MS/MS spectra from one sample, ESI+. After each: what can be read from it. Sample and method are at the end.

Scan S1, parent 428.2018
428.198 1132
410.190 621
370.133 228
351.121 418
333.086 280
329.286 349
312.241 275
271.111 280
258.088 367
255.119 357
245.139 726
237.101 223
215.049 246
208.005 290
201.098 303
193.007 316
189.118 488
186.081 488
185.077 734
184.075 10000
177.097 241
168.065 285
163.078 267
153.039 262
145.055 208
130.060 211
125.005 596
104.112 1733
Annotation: Tentatively the lipid LPC 9:1;O2 (C17H34NO9P, [M+H]+). Confidence 0.59. Retention time: 174 s.
Peak assignments: 184.075 C5H15NO4P+ | 245.139 C12H21O5+ (loss of C5H14NO4P) | 351.121 C14H24O8P+ (loss of C3H11NO)

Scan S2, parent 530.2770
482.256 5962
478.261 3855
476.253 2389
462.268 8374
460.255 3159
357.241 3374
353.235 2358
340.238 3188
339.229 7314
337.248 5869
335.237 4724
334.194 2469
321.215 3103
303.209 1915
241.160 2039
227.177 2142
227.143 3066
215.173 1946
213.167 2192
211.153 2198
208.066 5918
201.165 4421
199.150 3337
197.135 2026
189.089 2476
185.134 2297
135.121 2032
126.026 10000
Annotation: Best ion formula, uncertain: C26H44NO8S+. Likely class: Steroids and steroid derivatives. Confidence 0.89. Retention time: 245 s.
Peak assignments: 185.134 C14H17+ | 199.150 C15H19+ | 201.165 C15H21+ | 208.066 C7H14NO4S+ | 211.153 C13H23S+ | 227.143 C16H19O+ | 241.160 C17H21O+ | 335.237 C24H31O+ (loss of C2H13NO7S) | 340.238 C15H34NO7+ (loss of C11H10OS) | 357.241 C23H33O3+ (loss of C3H11NO5S) | 476.253 C26H38NO5S+ (loss of 3 H2O) | 482.256 C25H40NO6S+ (loss of CH4O2)

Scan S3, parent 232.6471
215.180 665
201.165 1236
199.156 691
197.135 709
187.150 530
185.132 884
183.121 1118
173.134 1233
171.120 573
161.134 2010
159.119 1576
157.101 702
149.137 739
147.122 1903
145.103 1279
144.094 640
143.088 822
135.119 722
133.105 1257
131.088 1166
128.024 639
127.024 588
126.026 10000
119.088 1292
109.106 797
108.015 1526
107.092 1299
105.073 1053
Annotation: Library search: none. No formula scored well. Retention time: 262 s.

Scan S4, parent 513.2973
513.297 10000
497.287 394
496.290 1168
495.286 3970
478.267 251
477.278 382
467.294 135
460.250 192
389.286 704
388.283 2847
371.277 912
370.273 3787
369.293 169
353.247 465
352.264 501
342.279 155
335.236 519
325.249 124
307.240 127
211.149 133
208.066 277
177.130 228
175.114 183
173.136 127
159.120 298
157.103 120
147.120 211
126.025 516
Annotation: Composition C26H45N2O6S+; not identified further. Likely class: Steroids and steroid derivatives. A better scan would help confirm this. Confidence 0.95. Retention time: 207 s.
Peak assignments: 147.120 C8H19S+ | 159.120 C9H19S+ | 175.114 C12H15O+ | 177.130 C12H17O+ | 208.066 C7H14NO4S+ | 352.264 C24H34NO+ (loss of C2H11NO5S) | 477.278 C26H41N2O4S+ (loss of 2 H2O) | 478.267 C26H40NO5S+ (loss of H2O + NH3) | 513.297 precursor

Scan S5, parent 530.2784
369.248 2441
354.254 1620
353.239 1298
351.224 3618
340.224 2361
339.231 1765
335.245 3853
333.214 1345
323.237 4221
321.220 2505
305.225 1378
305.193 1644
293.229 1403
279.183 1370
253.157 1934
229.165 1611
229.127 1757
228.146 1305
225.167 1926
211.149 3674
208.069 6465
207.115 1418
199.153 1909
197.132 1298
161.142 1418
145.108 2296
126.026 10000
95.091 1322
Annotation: Best ion formula, uncertain: C26H44NO8S+. Confidence 0.54. Retention time: 205 s.
Peak assignments: 199.153 C12H23S+ | 211.149 C16H19+ | 229.127 C12H21O2S+ | 229.165 C13H25OS+ | 279.183 C13H27O6+ | 305.193 C19H29OS+ | 323.237 C23H31O+ | 339.231 C23H31O2+ (loss of C3H13NO6S) | 351.224 C17H35O5S+ (loss of C9H9NO3) | 353.239 C17H37O5S+ (loss of C9H7NO3)

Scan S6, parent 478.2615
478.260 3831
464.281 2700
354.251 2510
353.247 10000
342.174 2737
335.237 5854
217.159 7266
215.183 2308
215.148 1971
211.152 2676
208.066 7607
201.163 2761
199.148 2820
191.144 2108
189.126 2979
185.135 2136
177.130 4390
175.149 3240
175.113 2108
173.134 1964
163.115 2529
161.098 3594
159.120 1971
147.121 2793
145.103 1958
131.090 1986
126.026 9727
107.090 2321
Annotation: Likely formula C26H39NO5S ([M+H]+, ion C26H40NO5S+). Likely class: Steroids and steroid derivatives. Confidence 0.90. Retention time: 281 s.
Structure candidates, most likely first: CC(CCC(=O)NCCS(=O)(=O)O)C1CCC2C3C=CC4=CC(=O)CCC4(C)C3CCC12C as [M+H]+ (in silico) (0.17) | CC(CCC(=O)NCCS(=O)(=O)O)C1CCC2C3C(O)CC4=CC(=O)CCC4(C)C3CCC12C as [M+H-H2O]+ (0.06) | not listed (0.77)
Peak assignments: 131.090 C7H15S+ | 145.103 C11H13+ | 147.121 C8H19S+ | 159.120 C9H19S+ | 161.098 C11H13O+ | 163.115 C8H19OS+ | 173.134 C13H17+ | 175.113 C12H15O+ | 175.149 C13H19+ | 177.130 C12H17O+ | 185.135 C14H17+ | 191.144 C13H19O+ | 199.148 C15H19+ | 208.066 C7H14NO4S+ | 215.148 C12H23OS+ | 215.183 C13H27S+ | 217.159 C15H21O+ | 335.237 C24H31O+ (loss of C2H9NO4S) | 353.247 C24H33O2+ (loss of C2H7NO3S) | 478.260 precursor

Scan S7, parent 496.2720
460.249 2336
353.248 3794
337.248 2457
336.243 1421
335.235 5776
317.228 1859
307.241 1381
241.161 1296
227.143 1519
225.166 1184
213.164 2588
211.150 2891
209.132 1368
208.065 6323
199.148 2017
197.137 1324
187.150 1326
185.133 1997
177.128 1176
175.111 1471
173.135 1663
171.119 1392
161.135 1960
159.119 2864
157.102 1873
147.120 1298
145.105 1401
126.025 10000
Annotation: Composition C26H42NO6S+; not identified further. Likely class: Steroids and steroid derivatives. Confidence 1.00. Retention time: 240 s.
Peak assignments: 145.105 C8H17S+ | 147.120 C8H19S+ | 157.102 C12H13+ | 159.119 C12H15+ | 161.135 C12H17+ | 171.119 C13H15+ | 173.135 C13H17+ | 175.111 C12H15O+ | 177.128 C12H17O+ | 185.133 C14H17+ | 187.150 C14H19+ | 197.137 C12H21S+ | 199.148 C15H19+ | 208.065 C7H14NO4S+ | 211.150 C16H19+ | 213.164 C16H21+ | 225.166 C17H21+ | 227.143 C16H19O+ | 241.161 C17H21O+ | 317.228 C24H29+ (loss of C2H13NO6S) | 336.243 C16H34NO6+ (loss of C10H8S) | 353.248 C24H33O2+ (loss of C2H9NO4S)

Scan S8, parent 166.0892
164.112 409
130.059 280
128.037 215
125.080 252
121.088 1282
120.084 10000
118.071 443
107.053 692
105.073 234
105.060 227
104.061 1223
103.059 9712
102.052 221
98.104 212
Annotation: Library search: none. Formula candidates: C6H16NO2S+ 0.79. The first would be C6H15NO2S as [M+H]+. Under C6H16NO2S+: peaks explained: 120.084 C5H14NS+, 107.053 C4H11OS+, 103.059 C5H11S+. Mass differences fit CH2O2 to 120.084. Retention time: 26 s.

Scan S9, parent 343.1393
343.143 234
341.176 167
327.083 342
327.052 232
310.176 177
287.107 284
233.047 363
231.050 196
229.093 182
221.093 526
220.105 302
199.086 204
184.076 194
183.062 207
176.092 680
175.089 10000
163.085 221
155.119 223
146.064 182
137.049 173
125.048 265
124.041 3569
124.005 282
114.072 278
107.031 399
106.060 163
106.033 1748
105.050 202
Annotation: Tentatively 2,5-bis(pyridine-3-carbonylamino)pentanoic acid, O=C(NCCCC(NC(=O)c1cccnc1)C(=O)O)c1cccnc1 or a related isomer (C17H18N4O4, [M+H]+). Confidence 0.52. Retention time: 163 s.
Structure candidates for C17H18N4O4 [M+H]+, most likely first: 2,5-bis(pyridine-3-carbonylamino)pentanoic acid, O=C(NCCCC(NC(=O)c1cccnc1)C(=O)O)c1cccnc1 (0.42) | not listed (0.58)
Peak assignments: 124.041 C6H6NO2+ | 175.089 C10H11N2O+ (loss of C7H8N2O3) | 221.093 C11H13N2O3+ (loss of C6H6N2O) | 343.143 precursor

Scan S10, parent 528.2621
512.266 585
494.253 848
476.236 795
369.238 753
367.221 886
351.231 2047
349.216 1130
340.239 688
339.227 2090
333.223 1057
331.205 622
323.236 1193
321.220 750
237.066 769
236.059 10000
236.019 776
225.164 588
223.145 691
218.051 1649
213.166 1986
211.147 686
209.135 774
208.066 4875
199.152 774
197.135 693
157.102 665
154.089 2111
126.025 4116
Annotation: Best ion formula, uncertain: C26H42NO8S+. Confidence 0.54. Retention time: 225 s.
Peak assignments: 157.102 C12H13+ | 197.135 C15H17+ | 199.152 C12H23S+ | 208.066 C7H14NO4S+ | 209.135 C16H17+ | 213.166 C16H21+ | 218.051 C8H12NO4S+ | 225.164 C17H21+ | 323.236 C23H31O+ | 331.205 C24H27O+ (loss of C2H15NO7S) | 333.223 C24H29O+ (loss of C2H13NO7S) | 349.216 C24H29O2+ (loss of C2H13NO6S) | 351.231 C24H31O2+ (loss of C2H11NO6S) | 476.236 C22H38NO8S+ (loss of C4H4)

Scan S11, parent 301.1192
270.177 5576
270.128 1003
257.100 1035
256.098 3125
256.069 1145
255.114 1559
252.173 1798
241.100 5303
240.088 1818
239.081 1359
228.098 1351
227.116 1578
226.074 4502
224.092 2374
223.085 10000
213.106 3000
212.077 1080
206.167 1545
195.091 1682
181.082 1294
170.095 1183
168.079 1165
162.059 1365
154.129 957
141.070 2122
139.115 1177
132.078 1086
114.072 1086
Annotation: Composition C16H17N2O4+; not identified further. A better scan would help confirm this. Confidence 0.93. Retention time: 198 s.
Structure candidates for C16H16N2O4 [M+H]+, most likely first: C=CC1=C(C)C(=CC2=NC(=O)C(CCC(=O)O)=C2C)NC1=O (0.12) | CCc1cc(=O)n(C)c2c1C(=O)C1=C(NC(O)C=C1C)C2=O (0.03) | not listed (0.85)
Peak assignments: 141.070 C11H9+ (loss of C5H8N2O4) | 239.081 C14H11N2O2+ (loss of C2H6O2) | 241.100 C14H13N2O2+ (loss of C2H4O2) | 255.114 C15H15N2O2+ (loss of CH2O2) | 256.098 C15H14NO3+ (loss of CH3NO)

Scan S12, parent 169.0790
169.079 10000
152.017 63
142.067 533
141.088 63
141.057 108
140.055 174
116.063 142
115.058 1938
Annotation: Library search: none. Formula candidates: C8H13N2S+ 0.37. By mass alone: 142.067 C10H8N+. Retention time: 155 s.

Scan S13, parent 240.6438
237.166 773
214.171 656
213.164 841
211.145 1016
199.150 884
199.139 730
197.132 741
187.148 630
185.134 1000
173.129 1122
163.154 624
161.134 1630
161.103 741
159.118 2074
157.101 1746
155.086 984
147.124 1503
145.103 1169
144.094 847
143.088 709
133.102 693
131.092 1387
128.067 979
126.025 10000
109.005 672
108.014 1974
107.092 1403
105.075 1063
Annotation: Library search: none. No formula scored well. Retention time: 252 s.

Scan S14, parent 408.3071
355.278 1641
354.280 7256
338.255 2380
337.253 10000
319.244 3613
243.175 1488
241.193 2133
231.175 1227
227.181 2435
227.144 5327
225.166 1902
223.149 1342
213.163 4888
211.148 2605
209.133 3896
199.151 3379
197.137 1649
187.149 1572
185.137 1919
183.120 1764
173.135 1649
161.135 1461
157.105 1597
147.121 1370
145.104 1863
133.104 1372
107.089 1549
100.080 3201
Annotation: Likely formula C24H41NO4 ([M+H]+, ion C24H42NO4+). Likely class: Steroids and steroid derivatives. A better scan would help confirm this. Confidence 0.70. Retention time: 273 s.
Structure candidates for C24H41NO4 [M+H]+, most likely first: CC(CCC(N)=O)C1CCC2C3C(O)CC4CC(O)CCC4(C)C3CC(O)C12C (0.33) | CC(CCC(=O)O)C1CCC2C3C(O)CC4CC(N)CCC4(C)C3CC(O)C12C (0.07) | not listed (0.60)
Peak assignments: 173.135 C13H17+ | 187.149 C14H19+ | 199.151 C15H19+ | 209.133 C16H17+ (loss of C8H25NO4) | 211.148 C16H19+ (loss of C8H23NO4) | 213.163 C16H21+ (loss of C8H21NO4) | 223.149 C17H19+ (loss of C7H23NO4) | 231.175 C16H23O+ (loss of C8H19NO3) | 319.244 C24H31+ (loss of H11NO4) | 337.253 C24H33O+ (loss of H9NO3) | 354.280 C24H36NO+ (loss of 3 H2O)

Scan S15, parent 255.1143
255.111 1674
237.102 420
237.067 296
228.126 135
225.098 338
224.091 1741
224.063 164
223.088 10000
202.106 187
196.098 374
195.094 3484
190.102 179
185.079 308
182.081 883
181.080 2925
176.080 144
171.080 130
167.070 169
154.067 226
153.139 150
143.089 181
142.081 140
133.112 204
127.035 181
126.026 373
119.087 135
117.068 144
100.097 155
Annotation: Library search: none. Formula candidates: C15H15N2O2+ 0.38; C13H20O3P+ 0.36; C14H20ClO2+ 0.24. Mass differences fit C2H4O2 to 195.094. Retention time: 216 s.

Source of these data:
Source given for the study: animalia
Acquired on: maXis
Preparation in this study: Bile extracts, positive mode LC-MS/MS on a Bruker maXis instrument.
This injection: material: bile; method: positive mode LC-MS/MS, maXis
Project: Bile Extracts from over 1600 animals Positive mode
